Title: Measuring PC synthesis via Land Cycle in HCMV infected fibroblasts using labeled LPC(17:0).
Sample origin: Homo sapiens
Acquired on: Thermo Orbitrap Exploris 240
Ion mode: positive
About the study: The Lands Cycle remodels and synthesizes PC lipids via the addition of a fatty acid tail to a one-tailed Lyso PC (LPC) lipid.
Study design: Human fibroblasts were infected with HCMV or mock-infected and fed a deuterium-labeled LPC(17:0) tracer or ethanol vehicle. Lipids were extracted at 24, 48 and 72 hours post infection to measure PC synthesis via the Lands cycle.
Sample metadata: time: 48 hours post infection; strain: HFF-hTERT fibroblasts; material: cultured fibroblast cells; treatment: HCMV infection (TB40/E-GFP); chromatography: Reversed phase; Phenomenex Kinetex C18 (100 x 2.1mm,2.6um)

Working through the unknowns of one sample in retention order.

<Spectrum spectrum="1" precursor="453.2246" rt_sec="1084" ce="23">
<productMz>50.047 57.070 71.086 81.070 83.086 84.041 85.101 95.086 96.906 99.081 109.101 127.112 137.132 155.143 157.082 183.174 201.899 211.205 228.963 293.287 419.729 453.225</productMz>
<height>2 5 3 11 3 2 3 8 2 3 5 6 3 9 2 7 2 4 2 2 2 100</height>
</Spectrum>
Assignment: Tentative composition C25H34NaO6+. This scan alone may not settle the call. The spectrum may be mixed.
Peak assignments: 57.070 C4H9+ | 71.086 C5H11+ | 81.070 C6H9+ | 83.086 C6H11+ | 85.101 C6H13+ | 95.086 C7H11+ | 99.081 C6H11O+ | 109.101 C8H13+ | 127.112 C8H15O+ | 137.132 C10H17+ | 155.143 C10H19O+ | 183.174 C12H23O+ | 211.205 C14H27O+ | 453.225 precursor

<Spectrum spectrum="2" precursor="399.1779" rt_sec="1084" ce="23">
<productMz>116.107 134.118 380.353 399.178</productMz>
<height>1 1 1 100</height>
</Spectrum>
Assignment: Tentative composition C21H28NaO6+. This ion alone may not settle the call.

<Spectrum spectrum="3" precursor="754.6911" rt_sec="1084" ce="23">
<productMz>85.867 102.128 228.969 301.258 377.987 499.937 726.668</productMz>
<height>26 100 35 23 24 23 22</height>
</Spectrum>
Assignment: Tentative composition C46H92NO6+.

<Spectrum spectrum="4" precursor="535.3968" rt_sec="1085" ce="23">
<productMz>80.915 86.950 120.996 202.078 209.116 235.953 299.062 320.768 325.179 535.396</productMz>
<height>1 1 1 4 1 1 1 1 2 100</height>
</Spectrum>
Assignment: Tentative composition C30H56NaO6+. This ion alone may not settle the call.

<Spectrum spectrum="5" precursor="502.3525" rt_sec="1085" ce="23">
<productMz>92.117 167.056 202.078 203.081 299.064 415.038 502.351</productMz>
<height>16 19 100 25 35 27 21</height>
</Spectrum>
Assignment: Reads as siloxane background ion.

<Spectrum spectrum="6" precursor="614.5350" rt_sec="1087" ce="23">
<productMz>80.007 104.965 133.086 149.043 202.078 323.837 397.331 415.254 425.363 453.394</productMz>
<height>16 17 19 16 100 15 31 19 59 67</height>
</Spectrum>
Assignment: Composition C36H72NO6+; not identified further.

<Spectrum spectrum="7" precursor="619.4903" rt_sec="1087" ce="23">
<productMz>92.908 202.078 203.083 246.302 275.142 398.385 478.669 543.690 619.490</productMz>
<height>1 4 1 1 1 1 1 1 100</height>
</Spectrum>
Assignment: Tentative composition C36H68NaO6+. This ion alone may not settle the call.

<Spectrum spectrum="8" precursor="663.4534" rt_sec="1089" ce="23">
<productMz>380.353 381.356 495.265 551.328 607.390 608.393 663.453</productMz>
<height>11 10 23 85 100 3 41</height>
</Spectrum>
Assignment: Likely Tris(2,4-di-tert-butylphenyl)phosphate, CC(C)(C)c1ccc(OP(=O)(Oc2ccc(C(C)(C)C)cc2C(C)(C)C)Oc2ccc(C(C)(C)C)cc2C(C)(C)C)c(C(C)(C)C)c1 (C42H63O4P, [M+H]+). Class: Organic phosphoric acids and derivatives.
Peak assignments: 495.265 C30H40O4P+ | 551.328 C34H48O4P+ | 607.390 C38H56O4P+ (loss of C4H8) | 663.453 precursor
Ranked candidates for C42H63O4P [M+H]+: Tris(2,4-di-tert-butylphenyl)phosphate, CC(C)(C)c1ccc(OP(=O)(Oc2ccc(C(C)(C)C)cc2C(C)(C)C)Oc2ccc(C(C)(C)C)cc2C(C)(C)C)c(C(C)(C)C)c1 (0.78) | something else (0.22)

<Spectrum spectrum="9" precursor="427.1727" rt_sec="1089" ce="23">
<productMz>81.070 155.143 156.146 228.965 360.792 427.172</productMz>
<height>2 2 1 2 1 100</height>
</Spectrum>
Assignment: Tentative composition C22H28NaO7+. This ion alone may not settle the call.

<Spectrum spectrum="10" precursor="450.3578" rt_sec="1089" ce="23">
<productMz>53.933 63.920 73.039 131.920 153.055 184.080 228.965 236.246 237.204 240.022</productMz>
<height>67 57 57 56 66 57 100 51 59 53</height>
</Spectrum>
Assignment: Tentative composition C27H48NO4+. This scan alone may not settle the call. Some main peaks are unassigned, so the spectrum may be mixed.

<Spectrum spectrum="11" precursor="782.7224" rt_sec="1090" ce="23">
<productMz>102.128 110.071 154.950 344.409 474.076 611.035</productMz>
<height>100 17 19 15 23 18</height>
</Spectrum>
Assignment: Tentative composition C48H96NO6+.

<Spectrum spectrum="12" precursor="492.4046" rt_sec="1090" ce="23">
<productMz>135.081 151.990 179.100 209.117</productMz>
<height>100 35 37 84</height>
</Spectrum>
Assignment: Tentative composition C30H54NO4+. This scan alone may not settle the call.
Peak assignments: 135.081 C9H11O+ | 209.117 C12H17O3+

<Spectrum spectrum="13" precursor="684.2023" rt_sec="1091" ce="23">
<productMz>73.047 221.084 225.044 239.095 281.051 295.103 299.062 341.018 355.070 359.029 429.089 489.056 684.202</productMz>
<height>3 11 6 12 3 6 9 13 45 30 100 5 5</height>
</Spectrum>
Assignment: Reads as siloxane background ion.

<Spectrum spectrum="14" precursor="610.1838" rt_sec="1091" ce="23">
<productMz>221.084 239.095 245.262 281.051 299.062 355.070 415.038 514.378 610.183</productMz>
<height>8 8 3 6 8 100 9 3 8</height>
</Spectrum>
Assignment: Reads as siloxane background ion.

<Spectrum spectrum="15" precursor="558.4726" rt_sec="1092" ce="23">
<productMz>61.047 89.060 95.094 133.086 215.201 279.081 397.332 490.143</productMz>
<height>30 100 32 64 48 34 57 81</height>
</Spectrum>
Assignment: Ion C32H64NO6+, likely [M+NH4]+ of C32H60O6; structure open. Class: Glycerolipids.
Peak assignments: 215.201 C13H27O2+ | 397.332 C24H45O4+
